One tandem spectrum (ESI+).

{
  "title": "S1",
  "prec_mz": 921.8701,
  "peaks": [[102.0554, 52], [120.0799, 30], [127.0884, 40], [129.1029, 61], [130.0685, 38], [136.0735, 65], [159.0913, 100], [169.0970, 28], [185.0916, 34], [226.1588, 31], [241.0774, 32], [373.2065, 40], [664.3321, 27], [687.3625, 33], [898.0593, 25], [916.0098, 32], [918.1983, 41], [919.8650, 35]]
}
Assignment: By mass alone: 127.0884 C6H11N2O+, 102.0554 C4H8NO2+. RT = 3.2 min

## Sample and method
Species: Homo sapiens
Instrument: maXis
Preparation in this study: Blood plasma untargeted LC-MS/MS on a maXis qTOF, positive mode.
Sample metadata: clinical group: after antibiotics; treatment: probe drugs (omeprazole, dextromethorphan, caffeine, midazolam); method: LC-MS/MS positive mode maXis; material: blood plasma; time: 005 min after dosing
Project: INN - Drug Metabolism Blood
Tags: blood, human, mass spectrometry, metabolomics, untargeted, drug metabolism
